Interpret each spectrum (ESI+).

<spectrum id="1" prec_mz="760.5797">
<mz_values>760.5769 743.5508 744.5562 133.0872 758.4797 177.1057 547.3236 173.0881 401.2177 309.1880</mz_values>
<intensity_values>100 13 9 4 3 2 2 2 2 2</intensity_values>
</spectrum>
The ion is C38H82NO13+. This scan alone may not settle the call. (p = 0.90). Elutes at 435 s.
Fragment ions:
- 309.1880 = C14H29O7+
- 547.3236 = C24H51O13+
- 743.5508 = C38H79O13+
- 760.5769 = C38H82NO13+ precursor

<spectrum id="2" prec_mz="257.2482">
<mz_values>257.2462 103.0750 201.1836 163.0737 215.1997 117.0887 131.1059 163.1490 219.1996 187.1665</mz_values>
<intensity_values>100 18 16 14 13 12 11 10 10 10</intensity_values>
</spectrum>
The ion is C16H33O2+. Elutes at 459 s.

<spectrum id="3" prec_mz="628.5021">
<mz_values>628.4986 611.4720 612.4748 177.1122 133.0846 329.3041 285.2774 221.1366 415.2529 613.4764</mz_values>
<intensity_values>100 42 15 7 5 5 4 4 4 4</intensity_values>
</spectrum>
[M+NH4]+ of C32H66O10; a weak lead is CCCCCCCCCCCCCCOCCOCCOCCOCCOCCOCCOCCOCCOCCO or something close to it. (p = 0.51). Elutes at 437 s.
Fragment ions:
- 133.0846 = C6H13O3+
- 177.1122 = C8H17O4+
- 221.1366 = C10H21O5+
- 285.2774 = C18H37O2+
- 329.3041 = C20H41O3+
- 415.2529 = C18H39O10+
- 611.4720 = C32H67O10+
- 628.4986 = C32H70NO10+ precursor
Ranked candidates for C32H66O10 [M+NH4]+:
- 0.51 CCCCCCCCCCCCCCOCCOCCOCCOCCOCCOCCOCCOCCOCCO
- 0.49 other

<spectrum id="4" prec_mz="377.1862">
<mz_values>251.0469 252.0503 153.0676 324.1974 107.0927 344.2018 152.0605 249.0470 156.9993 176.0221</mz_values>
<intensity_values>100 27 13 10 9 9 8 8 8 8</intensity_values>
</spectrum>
C21H30O4P+; most likely C21H29O4P as [M+H]+. No structure assigned. (p = 0.73). Elutes at 436 s.
Fragment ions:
- 251.0469 = C12H12O4P+
Ranked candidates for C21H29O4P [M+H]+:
- 0.06 nonyl diphenyl phosphate, CCCCCCCCCOP(=O)(Oc1ccccc1)Oc1ccccc1
- 0.04 6,6-dimethylheptyl diphenyl phosphate, CC(C)(C)CCCCCOP(=O)(Oc1ccccc1)Oc1ccccc1
- 0.03 7-methyloctyl diphenyl phosphate, CC(C)CCCCCCOP(=O)(Oc1ccccc1)Oc1ccccc1 (in silico)
- 0.87 other

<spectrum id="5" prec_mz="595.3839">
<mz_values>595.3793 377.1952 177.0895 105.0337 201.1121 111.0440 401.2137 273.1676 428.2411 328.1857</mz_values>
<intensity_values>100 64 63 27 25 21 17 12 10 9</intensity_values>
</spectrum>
Best ion formula, uncertain: C31H56NaO9+. Another ion of the same compound would help confirm this. (p = 0.70). Elutes at 450 s.
Fragment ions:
- 105.0337 = C7H5O+
- 111.0440 = C6H7O2+
- 201.1121 = C10H17O4+
- 377.1952 = C19H30NaO6+
- 595.3793 = C31H56NaO9+ precursor

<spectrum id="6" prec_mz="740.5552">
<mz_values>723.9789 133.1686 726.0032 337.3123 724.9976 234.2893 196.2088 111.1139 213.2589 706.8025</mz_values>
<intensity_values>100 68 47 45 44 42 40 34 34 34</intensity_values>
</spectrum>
Best ion formula, uncertain: C38H78NO12+. This scan alone may not settle the call. Elutes at 461 s.

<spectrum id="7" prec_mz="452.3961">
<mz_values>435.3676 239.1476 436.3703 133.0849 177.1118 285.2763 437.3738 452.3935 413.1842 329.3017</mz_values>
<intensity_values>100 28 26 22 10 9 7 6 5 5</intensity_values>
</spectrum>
[M+NH4]+ of C24H50O6; a weak lead is CCCCCCCCCCCCCCOCCOCCOCCOCCOCCO or something close to it. (p = 0.64). Elutes at 443 s.
Fragment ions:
- 239.1476 = C10H23O6+
- 435.3676 = C24H51O6+
- 452.3935 = C24H54NO6+ precursor
Ranked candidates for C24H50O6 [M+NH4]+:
- 0.64 CCCCCCCCCCCCCCOCCOCCOCCOCCOCCO
- 0.36 other

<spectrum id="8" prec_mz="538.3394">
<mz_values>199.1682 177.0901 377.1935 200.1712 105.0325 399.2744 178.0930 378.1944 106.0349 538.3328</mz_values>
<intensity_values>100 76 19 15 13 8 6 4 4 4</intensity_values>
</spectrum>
C29H48NO8+; most likely C29H44O8 as [M+NH4]+. No structure assigned. (p = 0.85). Elutes at 457 s.
Fragment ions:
- 105.0325 = C7H5O+
- 177.0901 = C11H13O2+
- 199.1682 = C12H23O2+
- 377.1935 = C21H29O6+
- 538.3328 = C29H48NO8+ precursor

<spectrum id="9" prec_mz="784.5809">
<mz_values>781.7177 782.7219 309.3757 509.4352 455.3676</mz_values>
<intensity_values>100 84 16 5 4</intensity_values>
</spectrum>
Best ion formula, uncertain: C40H82NO13+. This scan alone may not settle the call. Much of the strong signal is not assigned to this ion. Elutes at 460 s.

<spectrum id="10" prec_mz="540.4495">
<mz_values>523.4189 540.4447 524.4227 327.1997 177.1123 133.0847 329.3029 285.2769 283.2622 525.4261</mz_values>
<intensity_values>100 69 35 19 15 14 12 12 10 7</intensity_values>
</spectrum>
[M+NH4]+ of C28H58O8; a weak lead is CCCCCCCCCCCCCCOCCOCCOCCOCCOCCOCCOCCO or something close to it. (p = 0.64). Elutes at 441 s.
Fragment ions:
- 283.2622 = C18H35O2+
- 285.2769 = C18H37O2+
- 327.1997 = C14H31O8+
- 523.4189 = C28H59O8+
- 540.4447 = C28H62NO8+ precursor
Ranked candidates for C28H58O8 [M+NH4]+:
- 0.64 CCCCCCCCCCCCCCOCCOCCOCCOCCOCCOCCOCCO
- 0.36 other

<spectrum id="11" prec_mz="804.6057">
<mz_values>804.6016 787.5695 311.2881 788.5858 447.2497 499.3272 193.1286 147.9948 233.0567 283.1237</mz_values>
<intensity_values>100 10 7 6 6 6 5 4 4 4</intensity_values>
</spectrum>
The ion is C40H86NO14+. This scan alone may not settle the call. (p = 0.91). Elutes at 434 s.
Fragment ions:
- 233.0567 = C16H9O2+
- 787.5695 = C40H83O14+
- 804.6016 = C40H86NO14+ precursor

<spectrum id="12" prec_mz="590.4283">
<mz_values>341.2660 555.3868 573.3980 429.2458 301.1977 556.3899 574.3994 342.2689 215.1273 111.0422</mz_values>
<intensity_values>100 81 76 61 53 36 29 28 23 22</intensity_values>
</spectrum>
Best ion formula, uncertain: C31H60NO9+. (p = 0.88). Elutes at 455 s.
Fragment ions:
- 111.0422 = C6H7O2+
- 215.1273 = C11H19O4+
- 301.1977 = C16H29O5+
- 341.2660 = C20H37O4+
- 555.3868 = C31H55O8+
- 573.3980 = C31H57O9+

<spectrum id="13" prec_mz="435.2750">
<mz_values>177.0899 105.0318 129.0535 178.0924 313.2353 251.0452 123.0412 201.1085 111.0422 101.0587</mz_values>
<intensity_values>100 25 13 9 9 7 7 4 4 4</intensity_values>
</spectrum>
Best ion formula, uncertain: C25H39O6+. (p = 0.60). Elutes at 457 s.
Fragment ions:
- 101.0587 = C5H9O2+
- 105.0318 = C7H5O+
- 111.0422 = C6H7O2+
- 129.0535 = C6H9O3+
- 177.0899 = C11H13O2+
- 313.2353 = C18H33O4+

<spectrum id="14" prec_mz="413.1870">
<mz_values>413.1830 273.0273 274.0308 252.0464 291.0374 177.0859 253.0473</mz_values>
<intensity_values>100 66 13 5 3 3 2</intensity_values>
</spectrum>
[M+Na]+ of C22H31O4P; best candidate, uncertain: Isodecyl diphenyl phosphate, CC(C)CCCCCCCOP(=O)(Oc1ccccc1)Oc1ccccc1. Class: Organic phosphoric acids and derivatives. (p = 0.55). Elutes at 447 s.
Fragment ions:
- 273.0273 = C12H11NaO4P+
- 413.1830 = C22H31NaO4P+ precursor
Ranked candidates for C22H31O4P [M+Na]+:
- 0.55 Isodecyl diphenyl phosphate, CC(C)CCCCCCCOP(=O)(Oc1ccccc1)Oc1ccccc1
- 0.10 decyl diphenyl phosphate, CCCCCCCCCCOP(=O)(Oc1ccccc1)Oc1ccccc1
- 0.03 3,7-dimethyloctyl diphenyl phosphate, CC(C)CCCC(C)CCOP(=O)(Oc1ccccc1)Oc1ccccc1
- 0.32 other

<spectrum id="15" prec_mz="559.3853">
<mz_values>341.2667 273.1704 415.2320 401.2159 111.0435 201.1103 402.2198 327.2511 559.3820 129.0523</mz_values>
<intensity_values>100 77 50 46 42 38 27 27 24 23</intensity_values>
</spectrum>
Best ion formula, uncertain: C30H55O9+. Another ion of the same compound would help confirm this. (p = 0.88). Elutes at 437 s.
Fragment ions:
- 111.0435 = C6H7O2+
- 129.0523 = C6H9O3+
- 201.1103 = C10H17O4+
- 273.1704 = C14H25O5+
- 327.2511 = C19H35O4+
- 341.2667 = C20H37O4+
- 401.2159 = C20H33O8+
- 415.2320 = C21H35O8+
- 559.3820 = C30H55O9+ precursor

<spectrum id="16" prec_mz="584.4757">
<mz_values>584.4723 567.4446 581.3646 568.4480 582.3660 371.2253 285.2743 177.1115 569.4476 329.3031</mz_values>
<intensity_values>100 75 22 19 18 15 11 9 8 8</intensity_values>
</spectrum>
[M+NH4]+ of C30H62O9; a weak lead is CCCCCCCCCCCCCCOCCOCCOCCOCCOCCOCCOCCOCCO or something close to it. Class: Organooxygen compounds. (p = 0.70). Elutes at 439 s.
Fragment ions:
- 177.1115 = C8H17O4+
- 285.2743 = C18H37O2+
- 371.2253 = C16H35O9+
- 567.4446 = C30H63O9+
- 584.4723 = C30H66NO9+ precursor
Ranked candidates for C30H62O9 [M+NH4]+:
- 0.70 CCCCCCCCCCCCCCOCCOCCOCCOCCOCCOCCOCCOCCO
- 0.30 other

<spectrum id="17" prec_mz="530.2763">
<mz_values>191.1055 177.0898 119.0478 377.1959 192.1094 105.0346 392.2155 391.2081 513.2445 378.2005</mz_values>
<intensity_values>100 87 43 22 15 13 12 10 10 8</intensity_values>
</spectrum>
C29H40NO8+; most likely C29H36O8 as [M+NH4]+. No structure assigned. (p = 0.84). Elutes at 423 s.
Fragment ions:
- 105.0346 = C7H5O+
- 119.0478 = C8H7O+
- 177.0898 = C11H13O2+
- 191.1055 = C12H15O2+
- 377.1959 = C21H29O6+
- 391.2081 = C22H31O6+
- 513.2445 = C29H37O8+

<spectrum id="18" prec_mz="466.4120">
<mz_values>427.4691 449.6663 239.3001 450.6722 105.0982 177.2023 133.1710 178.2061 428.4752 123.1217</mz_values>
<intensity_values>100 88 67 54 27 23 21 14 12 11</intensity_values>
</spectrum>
Best ion formula, uncertain: C25H56NO6+. This scan alone may not settle the call. Much of the strong signal is not assigned to this ion. Elutes at 464 s.

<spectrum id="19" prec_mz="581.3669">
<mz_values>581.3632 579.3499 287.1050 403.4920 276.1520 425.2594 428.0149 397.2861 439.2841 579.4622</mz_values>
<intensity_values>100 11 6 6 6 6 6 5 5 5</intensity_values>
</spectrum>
Best ion formula, uncertain: C30H54NaO9+. Another ion of the same compound would help confirm this. Elutes at 427 s.

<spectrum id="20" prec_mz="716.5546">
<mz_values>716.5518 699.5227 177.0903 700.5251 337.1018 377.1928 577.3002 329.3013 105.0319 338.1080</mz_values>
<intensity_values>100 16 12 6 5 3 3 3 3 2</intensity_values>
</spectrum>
[M+NH4]+ of C36H74O12; a weak lead is CCCCCCCCCCCCCCOCCOCCOCCOCCOCCOCCOCCOCCOCCOCCOCCO or something close to it. (p = 0.50). Elutes at 435 s.
Fragment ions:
- 105.0319 = C7H5O+
- 177.0903 = C11H13O2+
- 329.3013 = C20H41O3+
- 699.5227 = C36H75O12+
- 716.5518 = C36H78NO12+ precursor
Ranked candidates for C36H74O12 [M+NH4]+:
- 0.37 CCCCCCCCCCCCCCOCCOCCOCCOCCOCCOCCOCCOCCOCCOCCOCCO
- 0.63 other

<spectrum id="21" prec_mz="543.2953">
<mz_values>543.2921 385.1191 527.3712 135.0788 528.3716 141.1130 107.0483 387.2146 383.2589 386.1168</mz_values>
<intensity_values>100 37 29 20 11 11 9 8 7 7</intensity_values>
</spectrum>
C29H44NaO8+; most likely C29H44O8 as [M+Na]+. No structure assigned. Another ion of the same compound would help confirm this. (p = 0.79). Elutes at 458 s.
Fragment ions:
- 107.0483 = C7H7O+
- 385.1191 = C19H22NaO7+
- 543.2921 = C29H44NaO8+ precursor

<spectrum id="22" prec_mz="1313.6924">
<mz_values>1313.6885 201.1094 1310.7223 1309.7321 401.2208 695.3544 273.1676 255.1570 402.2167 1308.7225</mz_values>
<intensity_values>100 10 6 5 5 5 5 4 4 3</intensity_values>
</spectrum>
C64H106NaO26+; most likely C64H106O26 as [M+Na]+. No structure assigned. Another ion of the same compound would help confirm this. (p = 0.71). Elutes at 423 s.

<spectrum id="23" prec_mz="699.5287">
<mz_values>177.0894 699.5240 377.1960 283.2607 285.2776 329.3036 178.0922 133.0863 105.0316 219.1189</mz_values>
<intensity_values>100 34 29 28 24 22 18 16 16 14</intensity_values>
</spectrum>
Best ion formula, uncertain: C36H75O12+. Another ion of the same compound would help confirm this. (p = 0.73). Elutes at 436 s.
Fragment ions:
- 105.0316 = C7H5O+
- 133.0863 = C6H13O3+
- 177.0894 = C11H13O2+
- 219.1189 = C10H19O5+
- 283.2607 = C18H35O2+
- 285.2776 = C18H37O2+
- 329.3036 = C20H41O3+
- 699.5240 = C36H75O12+ precursor

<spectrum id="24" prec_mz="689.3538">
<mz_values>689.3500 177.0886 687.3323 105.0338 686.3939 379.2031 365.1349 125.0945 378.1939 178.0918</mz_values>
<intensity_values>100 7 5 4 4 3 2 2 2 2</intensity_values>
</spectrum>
C35H54NaO12+; most likely C35H54O12 as [M+Na]+. No structure assigned. Another ion of the same compound would help confirm this. (p = 0.73). Elutes at 424 s.
Fragment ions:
- 105.0338 = C7H5O+
- 379.2031 = C19H32NaO6+
- 689.3500 = C35H54NaO12+ precursor

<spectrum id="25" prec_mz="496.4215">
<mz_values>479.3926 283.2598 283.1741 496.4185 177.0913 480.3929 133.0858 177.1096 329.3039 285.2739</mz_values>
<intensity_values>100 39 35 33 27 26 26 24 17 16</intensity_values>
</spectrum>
[M+NH4]+ of C26H54O7; a weak lead is 3,6,9,12,15,18-Hexaoxadotriacontan-1-ol, CCCCCCCCCCCCCCOCCOCCOCCOCCOCCOCCO or something close to it. (p = 0.51). Elutes at 443 s.
Fragment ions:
- 177.0913 = C11H13O2+
- 283.1741 = C12H27O7+
- 479.3926 = C26H55O7+
- 496.4185 = C26H58NO7+ precursor
Ranked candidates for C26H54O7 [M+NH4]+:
- 0.51 3,6,9,12,15,18-Hexaoxadotriacontan-1-ol, CCCCCCCCCCCCCCOCCOCCOCCOCCOCCOCCO
- 0.49 other

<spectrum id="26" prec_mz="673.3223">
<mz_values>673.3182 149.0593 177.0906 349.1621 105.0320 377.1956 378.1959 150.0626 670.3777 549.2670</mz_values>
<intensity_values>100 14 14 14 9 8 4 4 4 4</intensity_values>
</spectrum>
Best ion formula, uncertain: C34H50NaO12+. Another ion of the same compound would help confirm this. (p = 0.54). Elutes at 419 s.
Fragment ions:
- 149.0593 = C9H9O2+
- 177.0906 = C11H13O2+
- 673.3182 = C34H50NaO12+ precursor

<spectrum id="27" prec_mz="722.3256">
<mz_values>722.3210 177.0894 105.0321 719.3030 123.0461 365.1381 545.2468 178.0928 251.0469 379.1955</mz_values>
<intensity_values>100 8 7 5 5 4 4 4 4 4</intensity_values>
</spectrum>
Best ion formula, uncertain: C38H50NaO12+. The selected precursor is its M+1 isotope peak. (p = 0.56). Elutes at 437 s.

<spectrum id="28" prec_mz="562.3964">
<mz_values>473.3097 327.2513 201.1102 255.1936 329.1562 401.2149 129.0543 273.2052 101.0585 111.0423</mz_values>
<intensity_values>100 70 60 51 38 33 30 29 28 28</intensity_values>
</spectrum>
C29H56NO9+; most likely C29H52O9 as [M+NH4]+. No structure assigned. (p = 0.81). Elutes at 418 s.
Fragment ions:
- 101.0585 = C5H9O2+
- 111.0423 = C6H7O2+
- 129.0543 = C6H9O3+
- 201.1102 = C10H17O4+
- 255.1936 = C15H27O3+
- 273.2052 = C15H29O4+
- 327.2513 = C19H35O4+
- 473.3097 = C25H45O8+

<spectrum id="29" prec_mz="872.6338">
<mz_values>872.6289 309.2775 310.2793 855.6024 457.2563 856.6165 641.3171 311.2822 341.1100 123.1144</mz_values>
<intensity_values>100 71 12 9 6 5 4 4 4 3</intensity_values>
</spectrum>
C44H90NO15+; most likely C44H86O15 as [M+NH4]+. No structure assigned. This scan alone may not settle the call. (p = 0.75). Elutes at 457 s.
Fragment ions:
- 123.1144 = C9H15+
- 309.2775 = C20H37O2+
- 855.6024 = C44H87O15+
- 872.6289 = C44H90NO15+ precursor
Ranked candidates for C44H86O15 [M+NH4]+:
- 0.14 CCCCCCCCC=CCCCCCCCC(=O)OCCOCCOCCOCCOCCOCCOCCOCCOCCOCCOCCOCCOCCO (in silico)
- 0.86 other

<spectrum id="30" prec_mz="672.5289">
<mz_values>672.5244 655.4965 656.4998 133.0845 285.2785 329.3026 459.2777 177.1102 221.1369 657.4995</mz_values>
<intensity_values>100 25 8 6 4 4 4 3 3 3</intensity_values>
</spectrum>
[M+NH4]+ of C34H70O11; a weak lead is CCCCCCCCCCCCCCOCCOCCOCCOCCOCCOCCOCCOCCOCCOCCO or something close to it. (p = 0.52). Elutes at 437 s.
Fragment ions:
- 133.0845 = C6H13O3+
- 177.1102 = C8H17O4+
- 221.1369 = C10H21O5+
- 285.2785 = C18H37O2+
- 329.3026 = C20H41O3+
- 459.2777 = C20H43O11+
- 655.4965 = C34H71O11+
- 672.5244 = C34H74NO11+ precursor
Ranked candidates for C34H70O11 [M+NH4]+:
- 0.52 CCCCCCCCCCCCCCOCCOCCOCCOCCOCCOCCOCCOCCOCCOCCO
- 0.48 other

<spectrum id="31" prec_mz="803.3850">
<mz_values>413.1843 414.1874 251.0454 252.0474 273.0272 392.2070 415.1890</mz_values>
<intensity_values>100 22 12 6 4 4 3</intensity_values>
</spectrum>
Best ion formula, uncertain: C44H62NaO8P2+. (p = 0.65). Elutes at 447 s.

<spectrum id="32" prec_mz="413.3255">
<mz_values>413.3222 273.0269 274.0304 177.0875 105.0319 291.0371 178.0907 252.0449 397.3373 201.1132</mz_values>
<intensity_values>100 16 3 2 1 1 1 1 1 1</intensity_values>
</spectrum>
Best ion formula, uncertain: C22H46NaO5+. Another ion of the same compound would help confirm this. Elutes at 444 s.

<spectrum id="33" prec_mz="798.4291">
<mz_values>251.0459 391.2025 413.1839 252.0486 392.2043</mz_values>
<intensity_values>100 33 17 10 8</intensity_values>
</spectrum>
Best ion formula, uncertain: C44H66NO8P2+. Another ion of the same compound would help confirm this. (p = 0.53). Elutes at 448 s.

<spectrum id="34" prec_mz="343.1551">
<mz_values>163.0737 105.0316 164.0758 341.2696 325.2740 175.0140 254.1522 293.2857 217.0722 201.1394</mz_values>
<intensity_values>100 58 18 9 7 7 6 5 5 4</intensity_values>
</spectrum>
[M+H]+ of C20H22O5; a weak lead is Di(propylene glycol) dibenzoate, CC(COCC(C)OC(=O)c1ccccc1)OC(=O)c1ccccc1 or something close to it. This scan alone may not settle the call. (p = 0.51). Elutes at 421 s.
Fragment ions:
- 105.0316 = C7H5O+
- 163.0737 = C10H11O2+
Ranked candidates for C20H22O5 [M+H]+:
- 0.29 Di(propylene glycol) dibenzoate, CC(COCC(C)OC(=O)c1ccccc1)OC(=O)c1ccccc1
- 0.18 2-(2-benzoyloxypropoxy)propyl benzoate, CC(COC(=O)c1ccccc1)OCC(C)OC(=O)c1ccccc1
- 0.10 3-(3-benzoyloxypropoxy)propyl benzoate, O=C(OCCCOCCCOC(=O)c1ccccc1)c1ccccc1
- 0.04 3-(2-benzoyloxypropoxy)propyl benzoate, CC(COCCCOC(=O)c1ccccc1)OC(=O)c1ccccc1
- 0.39 other

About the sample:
Source: Homo sapiens
Instrument: maXis
Preparation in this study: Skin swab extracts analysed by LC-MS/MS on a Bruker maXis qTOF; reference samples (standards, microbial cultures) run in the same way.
Material: skin swab
Title: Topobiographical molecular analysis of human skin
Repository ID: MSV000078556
